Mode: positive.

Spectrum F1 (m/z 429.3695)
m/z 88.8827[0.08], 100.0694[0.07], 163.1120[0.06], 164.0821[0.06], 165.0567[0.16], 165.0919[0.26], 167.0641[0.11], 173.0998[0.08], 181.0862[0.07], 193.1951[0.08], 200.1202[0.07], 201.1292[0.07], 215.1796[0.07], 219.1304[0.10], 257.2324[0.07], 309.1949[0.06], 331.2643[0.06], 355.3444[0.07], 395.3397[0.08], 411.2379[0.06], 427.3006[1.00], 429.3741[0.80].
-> The ion is C29H49O2+. This scan alone may not settle the call. It comes off at 557 s.

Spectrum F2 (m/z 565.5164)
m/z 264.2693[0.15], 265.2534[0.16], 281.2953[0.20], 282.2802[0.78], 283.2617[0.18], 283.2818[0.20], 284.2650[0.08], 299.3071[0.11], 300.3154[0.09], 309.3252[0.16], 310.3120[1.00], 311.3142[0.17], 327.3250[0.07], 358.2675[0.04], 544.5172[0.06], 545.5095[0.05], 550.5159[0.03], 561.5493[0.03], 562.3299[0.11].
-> The ion is C36H69O4+. This scan alone may not settle the call. Some main peaks are unassigned, so the spectrum may be mixed. It comes off at 569 s.

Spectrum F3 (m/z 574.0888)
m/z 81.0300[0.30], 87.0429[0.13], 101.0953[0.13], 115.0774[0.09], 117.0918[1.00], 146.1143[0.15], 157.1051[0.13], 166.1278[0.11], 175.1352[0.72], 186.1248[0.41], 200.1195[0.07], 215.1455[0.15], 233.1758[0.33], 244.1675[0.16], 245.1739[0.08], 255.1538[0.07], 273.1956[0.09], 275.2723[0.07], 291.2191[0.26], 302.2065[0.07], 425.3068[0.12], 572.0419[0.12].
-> Low-mass fragments fit 117.0918 C6H13O2+, 87.0429 C4H7O2+. It comes off at 542 s.

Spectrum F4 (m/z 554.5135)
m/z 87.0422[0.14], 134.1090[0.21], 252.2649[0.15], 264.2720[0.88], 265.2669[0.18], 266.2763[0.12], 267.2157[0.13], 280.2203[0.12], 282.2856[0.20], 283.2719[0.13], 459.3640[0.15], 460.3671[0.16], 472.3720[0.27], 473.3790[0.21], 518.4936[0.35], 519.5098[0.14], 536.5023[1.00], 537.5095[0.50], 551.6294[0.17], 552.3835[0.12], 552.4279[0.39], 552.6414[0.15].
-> C34H68NO4+; most likely C34H67NO4 as [M+H]+. No structure assigned. Some main peaks are unassigned, so the spectrum may be mixed. It comes off at 570 s.

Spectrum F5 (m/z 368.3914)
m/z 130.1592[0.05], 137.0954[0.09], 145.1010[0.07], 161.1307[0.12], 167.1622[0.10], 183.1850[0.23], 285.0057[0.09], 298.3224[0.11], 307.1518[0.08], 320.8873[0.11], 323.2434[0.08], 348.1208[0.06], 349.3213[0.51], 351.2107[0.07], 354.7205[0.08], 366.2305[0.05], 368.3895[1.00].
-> Low-mass fragments fit 145.1010 C11H13+, 130.1592 C8H20N+. It comes off at 571 s.

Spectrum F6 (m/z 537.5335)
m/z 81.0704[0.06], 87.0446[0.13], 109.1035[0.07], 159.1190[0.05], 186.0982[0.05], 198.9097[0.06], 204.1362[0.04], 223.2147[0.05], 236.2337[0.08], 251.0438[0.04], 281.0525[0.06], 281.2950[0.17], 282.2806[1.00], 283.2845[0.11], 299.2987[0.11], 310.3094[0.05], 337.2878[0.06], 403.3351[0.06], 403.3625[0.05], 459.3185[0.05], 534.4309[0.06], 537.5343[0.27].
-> The ion is C34H69N2O2+. This scan alone may not settle the call. It comes off at 565 s.

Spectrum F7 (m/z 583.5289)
m/z 109.0994[0.05], 121.1005[0.07] "C9H13+", 127.1467[0.05], 153.1264[0.05] "C10H17O+", 165.1630[0.05] "C12H21+", 169.1554[0.05], 171.1493[0.07], 200.1239[0.07], 213.1882[0.06], 241.2182[0.05], 241.9518[0.05], 247.2396[0.12], 248.8635[0.07], 265.2535[0.40] "C18H33O+", 266.2533[0.06], 283.2638[1.00] "C18H35O2+", 284.2650[0.22], 299.2603[0.27], 300.2594[0.06], 558.0159[0.11], 580.5225[0.06], 583.5321[0.06] "precursor".
-> C36H71O5+; most likely C36H70O5 as [M+H]+. No structure assigned. This scan alone may not settle the call. It comes off at 572 s.
Chance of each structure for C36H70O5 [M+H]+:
- 12-(7-hydroxyoctadecanoyloxy)octadecanoic acid, CCCCCCCCCCCC(O)CCCCCC(=O)OC(CCCCCC)CCCCCCCCCCC(=O)O, p=0.34
- 12-(12-hydroxyoctadecanoyloxy)octadecanoic acid, CCCCCCC(O)CCCCCCCCCCC(=O)OC(CCCCCC)CCCCCCCCCCC(=O)O, p=0.22
- 4-(12-hydroxyoctadecanoyloxy)octadecanoic acid, CCCCCCCCCCCCCCC(CCC(=O)O)OC(=O)CCCCCCCCCCC(O)CCCCCC, p=0.03
- other, p=0.41

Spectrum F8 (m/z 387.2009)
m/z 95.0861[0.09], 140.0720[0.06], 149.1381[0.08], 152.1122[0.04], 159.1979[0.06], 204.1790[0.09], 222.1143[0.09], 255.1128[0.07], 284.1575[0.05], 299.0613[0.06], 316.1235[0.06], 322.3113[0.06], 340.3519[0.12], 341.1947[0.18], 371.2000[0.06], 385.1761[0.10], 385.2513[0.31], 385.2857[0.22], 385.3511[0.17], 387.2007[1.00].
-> Mass differences fit CH2O2 to 341.1947. Low-mass fragments fit 95.0861 C7H11+. It comes off at 554 s.

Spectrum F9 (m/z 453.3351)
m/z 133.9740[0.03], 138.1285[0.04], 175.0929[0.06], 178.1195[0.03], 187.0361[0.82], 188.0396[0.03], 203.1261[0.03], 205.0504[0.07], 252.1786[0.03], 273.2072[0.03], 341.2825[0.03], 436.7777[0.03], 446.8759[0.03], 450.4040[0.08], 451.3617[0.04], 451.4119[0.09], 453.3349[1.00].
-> The ion is C30H45O3+. This scan alone may not settle the call. It comes off at 551 s.

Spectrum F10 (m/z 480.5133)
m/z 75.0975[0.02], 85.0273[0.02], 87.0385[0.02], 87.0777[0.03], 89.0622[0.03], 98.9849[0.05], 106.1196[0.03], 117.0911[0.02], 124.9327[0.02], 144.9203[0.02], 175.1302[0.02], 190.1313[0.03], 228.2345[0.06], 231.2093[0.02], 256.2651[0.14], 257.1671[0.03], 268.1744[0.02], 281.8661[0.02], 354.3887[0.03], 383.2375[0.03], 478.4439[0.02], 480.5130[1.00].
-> Ion formula probably C32H66NO+. This scan alone may not settle the call. It comes off at 567 s.

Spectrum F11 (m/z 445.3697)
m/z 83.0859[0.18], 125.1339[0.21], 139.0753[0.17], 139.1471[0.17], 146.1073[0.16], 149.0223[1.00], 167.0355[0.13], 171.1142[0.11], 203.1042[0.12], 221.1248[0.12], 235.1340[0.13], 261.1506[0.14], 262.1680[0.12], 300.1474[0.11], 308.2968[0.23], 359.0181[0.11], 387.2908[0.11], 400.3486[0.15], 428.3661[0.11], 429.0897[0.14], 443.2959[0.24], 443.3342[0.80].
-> Ion formula probably C29H49O3+. This scan alone may not settle the call. It comes off at 552 s.

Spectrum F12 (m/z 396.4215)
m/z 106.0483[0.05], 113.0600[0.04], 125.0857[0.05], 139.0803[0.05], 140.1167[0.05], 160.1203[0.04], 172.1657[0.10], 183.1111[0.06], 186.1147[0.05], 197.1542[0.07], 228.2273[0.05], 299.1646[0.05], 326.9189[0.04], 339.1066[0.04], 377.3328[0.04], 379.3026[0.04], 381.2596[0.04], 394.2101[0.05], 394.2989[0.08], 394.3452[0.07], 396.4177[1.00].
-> Ion formula probably C26H54NO+. This scan alone may not settle the call. It comes off at 563 s.

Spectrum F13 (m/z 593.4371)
m/z 81.0329[0.26] "C5H5O+", 87.0444[0.29] "C4H7O2+", 117.0916[1.00] "C6H13O2+", 137.1075[0.14] "C8H13N2+", 157.1046[0.19], 175.1347[0.59] "C12H17N+•", 186.1251[0.44], 203.1271[0.11] "C10H19O4+", 215.1421[0.16] "C15H19O+", 233.1758[0.36] "C15H23NO+•", 244.1713[0.17], 273.1837[0.14] "C18H25O2+", 291.2203[0.23] "C18H29NO2+•", 302.2076[0.11], 310.3089[0.32] "C20H40NO+", 311.2928[0.14] "C20H39O2+", 355.0677[0.11], 590.0641[0.11], 590.4142[0.28], 590.7371[0.20], 591.3674[0.11], 591.5491[0.13].
-> Tentatively the lipid HexCer 24:1;O3 (C30H57NO9, [M+NH4]+). This scan alone may not settle the call. It comes off at 549 s.

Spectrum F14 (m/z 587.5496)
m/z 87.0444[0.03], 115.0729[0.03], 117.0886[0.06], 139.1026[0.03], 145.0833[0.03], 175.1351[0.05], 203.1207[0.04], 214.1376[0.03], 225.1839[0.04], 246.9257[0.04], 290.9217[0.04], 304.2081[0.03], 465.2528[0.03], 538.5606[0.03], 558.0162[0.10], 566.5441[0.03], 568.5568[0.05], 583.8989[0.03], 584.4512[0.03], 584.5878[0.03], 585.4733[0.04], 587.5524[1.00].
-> Low-mass fragments fit 87.0444 C4H7O2+. It comes off at 541 s.

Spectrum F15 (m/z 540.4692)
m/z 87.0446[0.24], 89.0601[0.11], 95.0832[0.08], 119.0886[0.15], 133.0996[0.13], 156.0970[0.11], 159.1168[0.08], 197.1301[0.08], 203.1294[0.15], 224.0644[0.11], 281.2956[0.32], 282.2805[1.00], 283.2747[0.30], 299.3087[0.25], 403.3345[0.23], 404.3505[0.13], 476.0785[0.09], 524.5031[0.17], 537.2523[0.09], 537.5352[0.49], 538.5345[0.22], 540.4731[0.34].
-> Low-mass fragments fit 159.1168 C12H15+, 89.0601 C4H9O2+, 87.0446 C4H7O2+. It comes off at 566 s.

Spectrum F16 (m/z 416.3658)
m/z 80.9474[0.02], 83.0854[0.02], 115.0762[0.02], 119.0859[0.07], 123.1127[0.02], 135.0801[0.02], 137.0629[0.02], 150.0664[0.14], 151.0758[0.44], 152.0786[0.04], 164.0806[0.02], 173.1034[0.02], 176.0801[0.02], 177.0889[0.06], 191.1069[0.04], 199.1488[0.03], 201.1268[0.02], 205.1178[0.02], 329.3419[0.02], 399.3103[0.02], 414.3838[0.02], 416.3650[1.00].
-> Low-mass fragments fit 151.0758 C9H11O2+, 119.0859 C9H11+. It comes off at 566 s.

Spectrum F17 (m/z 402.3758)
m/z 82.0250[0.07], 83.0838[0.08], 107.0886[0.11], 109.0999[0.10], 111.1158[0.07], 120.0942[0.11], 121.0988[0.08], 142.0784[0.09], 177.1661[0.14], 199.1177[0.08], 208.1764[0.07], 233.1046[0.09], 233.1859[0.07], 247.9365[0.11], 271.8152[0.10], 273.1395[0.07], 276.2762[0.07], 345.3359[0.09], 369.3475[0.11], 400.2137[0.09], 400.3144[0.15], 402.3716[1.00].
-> Ion formula probably C27H48NO+. This scan alone may not settle the call. It comes off at 565 s.

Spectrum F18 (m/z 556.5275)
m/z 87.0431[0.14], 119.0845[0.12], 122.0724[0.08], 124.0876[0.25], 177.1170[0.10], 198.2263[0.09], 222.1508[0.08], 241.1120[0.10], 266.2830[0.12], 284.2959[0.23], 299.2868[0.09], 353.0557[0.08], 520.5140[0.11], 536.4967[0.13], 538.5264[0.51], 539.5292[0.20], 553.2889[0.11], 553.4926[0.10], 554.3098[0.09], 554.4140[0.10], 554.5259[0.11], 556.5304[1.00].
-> The ion is C34H70NO4+. This scan alone may not settle the call. It comes off at 566 s.

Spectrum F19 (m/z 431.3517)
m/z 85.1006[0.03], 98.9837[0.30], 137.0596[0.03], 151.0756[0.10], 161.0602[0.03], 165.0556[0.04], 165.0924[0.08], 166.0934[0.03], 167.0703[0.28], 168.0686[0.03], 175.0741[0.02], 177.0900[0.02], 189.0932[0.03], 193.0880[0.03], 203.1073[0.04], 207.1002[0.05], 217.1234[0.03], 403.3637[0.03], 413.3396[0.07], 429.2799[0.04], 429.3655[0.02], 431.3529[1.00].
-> Ion formula probably C28H47O3+. This scan alone may not settle the call. It comes off at 552 s.

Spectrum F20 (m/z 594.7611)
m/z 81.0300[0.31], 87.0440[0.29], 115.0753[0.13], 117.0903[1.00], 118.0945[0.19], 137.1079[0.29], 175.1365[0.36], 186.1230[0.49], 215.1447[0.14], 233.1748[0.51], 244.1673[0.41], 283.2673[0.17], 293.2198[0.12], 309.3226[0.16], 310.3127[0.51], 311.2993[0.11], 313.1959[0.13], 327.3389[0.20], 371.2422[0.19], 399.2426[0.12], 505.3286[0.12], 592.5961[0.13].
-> Low-mass fragments fit 137.1079 C8H13N2+, 115.0753 C6H11O2+, 87.0440 C4H7O2+. It comes off at 548 s.

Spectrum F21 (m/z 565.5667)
m/z 81.0323[0.12] "C5H5O+", 83.0840[0.08], 95.0862[0.10] "C7H11+", 115.0739[0.08], 122.0277[0.08], 123.1155[0.10], 125.1315[0.11] "C9H17+", 175.1353[0.22] "C12H17N+•", 265.2495[0.08], 281.2945[0.18] "C18H37N2+", 282.2798[1.00] "C18H36NO+", 283.2589[0.18], 294.2893[0.10], 299.3115[0.13], 309.3223[0.18], 310.3104[0.67] "C20H40NO+", 311.3147[0.11], 327.3362[0.20] "C20H43N2O+", 378.2317[0.08], 563.3190[0.08], 563.3827[0.11], 565.5623[0.81] "precursor".
-> Ion formula probably C36H73N2O2+. It comes off at 535 s.
Chance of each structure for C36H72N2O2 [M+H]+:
- N-[2-(hexadecanoylamino)ethyl]octadecanamide, CCCCCCCCCCCCCCCCCC(=O)NCCNC(=O)CCCCCCCCCCCCCCC, p=0.32
- N-[4-(hexadecanoylamino)butyl]hexadecanamide, CCCCCCCCCCCCCCCC(=O)NCCCCNC(=O)CCCCCCCCCCCCCCC, p=0.12
- 2-[2-(octadecanoylamino)ethyl]hexadecanamide, CCCCCCCCCCCCCCCCCC(=O)NCCC(CCCCCCCCCCCCCC)C(N)=O, p=0.05
- other, p=0.51

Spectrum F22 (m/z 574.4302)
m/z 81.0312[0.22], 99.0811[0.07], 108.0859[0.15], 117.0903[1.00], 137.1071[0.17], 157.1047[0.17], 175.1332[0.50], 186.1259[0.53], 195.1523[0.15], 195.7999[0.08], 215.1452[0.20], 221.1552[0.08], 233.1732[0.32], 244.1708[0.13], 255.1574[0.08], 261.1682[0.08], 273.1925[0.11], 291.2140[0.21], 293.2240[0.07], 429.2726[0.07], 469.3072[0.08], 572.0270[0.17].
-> Ion formula probably C31H60NO8+. It comes off at 541 s.

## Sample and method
Species: Homo sapiens
Acquired on: maXis impact HD
This injection: extract: 90% ethanol-water; method: reverse-phase C18 LC-MS, maXis Impact HD qTOF; material: stool (fecal swab)
Dataset: American Gut Phase 1 - Metabolomics
Keywords: human, stool, fecal, metabolome
